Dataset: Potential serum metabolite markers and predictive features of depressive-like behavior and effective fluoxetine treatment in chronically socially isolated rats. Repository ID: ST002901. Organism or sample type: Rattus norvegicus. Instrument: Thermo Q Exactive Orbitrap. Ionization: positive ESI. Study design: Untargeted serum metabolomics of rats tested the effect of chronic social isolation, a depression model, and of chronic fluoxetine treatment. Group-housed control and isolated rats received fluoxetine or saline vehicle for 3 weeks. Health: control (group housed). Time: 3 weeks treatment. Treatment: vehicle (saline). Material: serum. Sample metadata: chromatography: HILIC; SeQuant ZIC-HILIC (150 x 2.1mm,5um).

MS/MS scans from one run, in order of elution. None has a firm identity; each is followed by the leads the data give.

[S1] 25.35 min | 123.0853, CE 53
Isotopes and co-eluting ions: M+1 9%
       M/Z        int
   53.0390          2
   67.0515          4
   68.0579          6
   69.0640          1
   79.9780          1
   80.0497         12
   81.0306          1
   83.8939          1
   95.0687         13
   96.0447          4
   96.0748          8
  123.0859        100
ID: Neutral losses: HCN to 96.0748. No confident formula. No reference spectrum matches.

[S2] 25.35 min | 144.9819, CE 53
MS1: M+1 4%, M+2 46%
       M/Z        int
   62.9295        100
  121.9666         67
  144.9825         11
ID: Reads as inorganic or metal-containing ion.

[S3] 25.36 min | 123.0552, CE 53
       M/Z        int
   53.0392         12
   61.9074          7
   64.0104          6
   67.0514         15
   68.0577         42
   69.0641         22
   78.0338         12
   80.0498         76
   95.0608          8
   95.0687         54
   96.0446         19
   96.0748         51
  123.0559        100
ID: C6H6N2O, seen as [M+H]+; assigned to Nicotinamide, NC(=O)c1cccnc1. The spectrum may be mixed.

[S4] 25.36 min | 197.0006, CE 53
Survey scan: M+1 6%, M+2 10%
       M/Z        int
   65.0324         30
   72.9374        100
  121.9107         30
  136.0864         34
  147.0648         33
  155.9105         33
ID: Reads as inorganic or metal-containing ion. A better scan would help confirm this.

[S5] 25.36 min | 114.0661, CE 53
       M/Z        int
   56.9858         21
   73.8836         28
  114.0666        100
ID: The ion is C4H8N3O+. A better scan would help confirm this. The spectrum may be mixed.

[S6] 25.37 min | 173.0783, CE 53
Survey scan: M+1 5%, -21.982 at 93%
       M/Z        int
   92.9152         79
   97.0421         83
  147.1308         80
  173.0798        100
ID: Best ion formula, uncertain: C6H14NaO4+. This ion alone may not settle the call. Much of the strong signal is not assigned to this ion.

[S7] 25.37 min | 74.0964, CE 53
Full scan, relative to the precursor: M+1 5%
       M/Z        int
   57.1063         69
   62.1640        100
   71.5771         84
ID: The ion is C4H12N+. A better scan would help confirm this. Much of the strong signal is not assigned to this ion.

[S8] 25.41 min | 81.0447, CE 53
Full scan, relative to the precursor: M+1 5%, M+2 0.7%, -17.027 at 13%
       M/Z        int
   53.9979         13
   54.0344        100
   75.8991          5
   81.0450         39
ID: Best ion formula, uncertain: C4H5N2+.
Fragment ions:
81.0450 = precursor
54.0344 = C3H4N+ (HCN lost)
Candidates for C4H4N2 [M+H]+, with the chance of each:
8% Pyrimidine, c1cncnc1
8% Pyrazine, c1cnccn1
3% Pyridazine, c1ccnnc1
81% not listed

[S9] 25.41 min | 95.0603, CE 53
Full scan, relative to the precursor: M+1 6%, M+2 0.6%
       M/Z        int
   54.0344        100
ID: The ion is C5H7N2+.
Fragment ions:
54.0344 = C3H4N+ (C2H3N lost)

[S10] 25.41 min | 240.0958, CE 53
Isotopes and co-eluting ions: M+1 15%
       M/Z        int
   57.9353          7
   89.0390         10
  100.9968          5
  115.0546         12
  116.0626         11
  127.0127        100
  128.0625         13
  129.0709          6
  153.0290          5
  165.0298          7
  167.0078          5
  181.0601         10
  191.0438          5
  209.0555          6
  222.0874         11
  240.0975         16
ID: The ion is C13H17ClNO+. What was isolated is the M+2 isotope of that ion.

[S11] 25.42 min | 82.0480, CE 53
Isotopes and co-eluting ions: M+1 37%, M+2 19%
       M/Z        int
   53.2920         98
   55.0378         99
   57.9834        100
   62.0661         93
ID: The ion is C4H5N2+. What was isolated is the M+1 isotope of that ion.

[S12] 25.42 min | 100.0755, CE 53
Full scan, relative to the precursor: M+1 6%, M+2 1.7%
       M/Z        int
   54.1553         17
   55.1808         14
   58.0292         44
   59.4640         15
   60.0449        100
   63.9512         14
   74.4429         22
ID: The ion is C5H10NO+.
Fragment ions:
60.0449 = C2H6NO+ (C3H4 lost)
58.0292 = C2H4NO+ (C3H6 lost)
Candidates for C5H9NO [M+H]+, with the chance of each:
7% alpha-Valerolactam, CCCC1NC1=O
5% 1-propylaziridin-2-one, CCCN1CC1=O
3% N-but-3-ynyl-N-methylhydroxylamine, C#CCCN(C)O
85% not listed

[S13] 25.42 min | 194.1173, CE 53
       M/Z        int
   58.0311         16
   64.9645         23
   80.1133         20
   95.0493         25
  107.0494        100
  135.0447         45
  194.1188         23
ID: Neutral losses: C3H9N to 135.0447. No confident formula. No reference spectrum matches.

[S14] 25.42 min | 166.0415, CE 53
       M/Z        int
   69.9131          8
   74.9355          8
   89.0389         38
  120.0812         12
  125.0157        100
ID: The ion is C9H9ClN+. Class: Benzene and substituted derivatives. A better scan would help confirm this.
Fragment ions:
125.0157 = C7H6Cl+ (C2H3N lost)
89.0389 = C7H5+ (C2H4ClN lost)

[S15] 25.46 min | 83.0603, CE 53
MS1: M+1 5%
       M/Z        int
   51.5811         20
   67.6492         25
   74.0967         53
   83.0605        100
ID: The ion is C4H7N2+. A better scan would help confirm this.

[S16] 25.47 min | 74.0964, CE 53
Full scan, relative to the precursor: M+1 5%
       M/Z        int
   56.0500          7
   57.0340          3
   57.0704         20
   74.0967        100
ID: The ion is C4H12N+. Class: Organonitrogen compounds.
Fragment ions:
74.0967 = precursor
57.0704 = C4H9+ (NH3 lost)

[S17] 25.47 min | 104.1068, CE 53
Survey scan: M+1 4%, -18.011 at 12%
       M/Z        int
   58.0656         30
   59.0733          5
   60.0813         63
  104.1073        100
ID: Tentatively Choline, C[N+](C)(C)CCO (C5H14NO, [M]+).
Fragment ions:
104.1073 = precursor
60.0813 = C3H10N+ (C2H4O lost)
58.0656 = C3H8N+ (C2H6O lost)
Candidates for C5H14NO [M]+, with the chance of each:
67% Choline, C[N+](C)(C)CCO
33% not listed

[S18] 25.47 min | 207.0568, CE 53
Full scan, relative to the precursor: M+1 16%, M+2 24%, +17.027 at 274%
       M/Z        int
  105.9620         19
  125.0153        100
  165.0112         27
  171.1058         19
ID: The ion is C12H12ClO+. A better scan would help confirm this.
Fragment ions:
165.0112 = C9H6ClO+ (C3H6 lost)
125.0153 = C7H6Cl+ (C5H6O lost)

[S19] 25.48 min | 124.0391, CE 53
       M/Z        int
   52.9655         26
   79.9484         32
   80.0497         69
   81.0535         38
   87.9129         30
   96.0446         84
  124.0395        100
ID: C6H6NO2+; most likely C6H5NO2 as [M+H]+. No structure assigned. A better scan would help confirm this. The spectrum may be mixed.
Fragment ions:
124.0395 = precursor
96.0446 = C5H6NO+ (CO lost)
80.0497 = C5H6N+ (CO2 lost)
Candidates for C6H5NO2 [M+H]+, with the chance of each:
44% nicotinic acid, O=C(O)c1cccnc1
22% Isonicotinic acid, O=C(O)c1ccncc1
3% Picolinic acid, O=C(O)c1ccccn1
31% not listed
